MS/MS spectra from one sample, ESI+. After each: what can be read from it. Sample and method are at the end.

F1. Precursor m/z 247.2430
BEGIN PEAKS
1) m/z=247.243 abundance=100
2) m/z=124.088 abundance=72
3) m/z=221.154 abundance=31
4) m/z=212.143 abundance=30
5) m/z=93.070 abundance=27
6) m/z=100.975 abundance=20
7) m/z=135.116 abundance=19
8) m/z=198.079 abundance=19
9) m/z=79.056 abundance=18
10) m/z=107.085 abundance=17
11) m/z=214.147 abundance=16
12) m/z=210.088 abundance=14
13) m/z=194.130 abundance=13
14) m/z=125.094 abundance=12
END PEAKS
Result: The ion is C18H31+. A better scan would help confirm this. Much of the strong signal is not assigned to this ion. tR 10.3 min.

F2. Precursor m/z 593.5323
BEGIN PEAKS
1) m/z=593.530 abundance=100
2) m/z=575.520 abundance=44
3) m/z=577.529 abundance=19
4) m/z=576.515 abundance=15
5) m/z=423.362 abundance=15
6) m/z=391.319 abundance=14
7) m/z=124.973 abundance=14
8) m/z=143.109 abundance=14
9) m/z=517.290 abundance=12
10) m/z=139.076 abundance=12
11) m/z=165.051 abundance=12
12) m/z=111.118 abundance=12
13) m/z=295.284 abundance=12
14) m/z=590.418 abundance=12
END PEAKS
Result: Mass differences fit H2O to 575.520. No confident formula. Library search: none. tR 10.4 min.

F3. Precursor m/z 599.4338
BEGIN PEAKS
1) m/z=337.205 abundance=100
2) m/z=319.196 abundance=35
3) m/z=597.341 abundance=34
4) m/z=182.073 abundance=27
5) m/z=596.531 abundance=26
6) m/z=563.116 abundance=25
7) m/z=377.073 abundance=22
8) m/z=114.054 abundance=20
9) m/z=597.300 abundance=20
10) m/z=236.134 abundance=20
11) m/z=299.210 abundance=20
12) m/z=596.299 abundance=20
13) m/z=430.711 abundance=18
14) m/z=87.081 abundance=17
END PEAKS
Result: No confident formula. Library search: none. tR 10.4 min.

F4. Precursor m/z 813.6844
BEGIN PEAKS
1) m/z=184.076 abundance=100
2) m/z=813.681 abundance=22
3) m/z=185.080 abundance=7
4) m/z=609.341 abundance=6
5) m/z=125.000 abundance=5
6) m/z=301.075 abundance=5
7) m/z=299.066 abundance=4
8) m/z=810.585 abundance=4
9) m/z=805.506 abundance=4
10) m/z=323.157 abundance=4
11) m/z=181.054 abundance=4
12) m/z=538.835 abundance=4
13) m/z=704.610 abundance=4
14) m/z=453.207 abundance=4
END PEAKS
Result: Likely formula C47H93N2O6P ([M+H]+, ion C47H94N2O6P+). Estimated probability 0.81. tR 10.4 min.
Assigned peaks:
m/z 125.000 C2H6O4P+
m/z 184.076 C12H10NO+
m/z 813.681 precursor

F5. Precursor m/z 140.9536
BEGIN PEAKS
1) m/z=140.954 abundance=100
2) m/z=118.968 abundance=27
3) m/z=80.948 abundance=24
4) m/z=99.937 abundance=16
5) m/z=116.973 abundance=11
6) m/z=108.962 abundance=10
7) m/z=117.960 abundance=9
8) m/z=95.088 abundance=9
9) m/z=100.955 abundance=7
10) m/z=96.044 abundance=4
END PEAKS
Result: Likely inorganic or metal-containing ion. Estimated probability 0.65. tR 10.7 min.

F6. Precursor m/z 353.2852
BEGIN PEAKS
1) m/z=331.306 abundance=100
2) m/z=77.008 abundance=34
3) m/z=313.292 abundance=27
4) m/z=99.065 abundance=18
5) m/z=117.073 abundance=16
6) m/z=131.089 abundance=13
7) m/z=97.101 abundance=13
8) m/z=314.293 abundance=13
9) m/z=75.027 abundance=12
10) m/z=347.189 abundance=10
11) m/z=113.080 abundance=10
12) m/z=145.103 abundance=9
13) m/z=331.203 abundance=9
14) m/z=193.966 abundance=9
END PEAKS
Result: No confident formula. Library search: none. tR 10.8 min.

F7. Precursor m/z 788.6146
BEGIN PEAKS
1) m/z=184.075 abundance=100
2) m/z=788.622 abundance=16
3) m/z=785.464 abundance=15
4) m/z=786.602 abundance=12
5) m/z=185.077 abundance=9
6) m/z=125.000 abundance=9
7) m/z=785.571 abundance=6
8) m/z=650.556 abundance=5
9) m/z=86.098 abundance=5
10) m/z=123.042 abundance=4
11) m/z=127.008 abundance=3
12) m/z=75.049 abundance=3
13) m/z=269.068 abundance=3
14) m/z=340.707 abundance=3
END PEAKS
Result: Likely formula C44H86NO8P ([M+H]+, ion C44H87NO8P+). Likely class: Glycerophospholipids. Estimated probability 0.98. tR 10.9 min.
Assigned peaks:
m/z 125.000 C2H6O4P+
m/z 184.075 C12H10NO+
m/z 788.622 precursor

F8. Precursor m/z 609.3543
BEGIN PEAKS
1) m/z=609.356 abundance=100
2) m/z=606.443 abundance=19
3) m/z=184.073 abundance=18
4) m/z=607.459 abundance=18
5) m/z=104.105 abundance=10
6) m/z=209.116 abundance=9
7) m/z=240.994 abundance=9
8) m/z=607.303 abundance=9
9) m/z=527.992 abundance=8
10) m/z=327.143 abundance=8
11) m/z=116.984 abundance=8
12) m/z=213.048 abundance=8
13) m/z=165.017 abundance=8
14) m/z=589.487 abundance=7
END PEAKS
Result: No confident formula. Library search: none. tR 11.0 min.

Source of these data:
Organism: Mus musculus
Instrument: maXis 4G
Preparation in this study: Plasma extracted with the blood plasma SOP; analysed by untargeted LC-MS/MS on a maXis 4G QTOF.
Group: germ-free mouse
Data set: Nobel twin study blood plasma
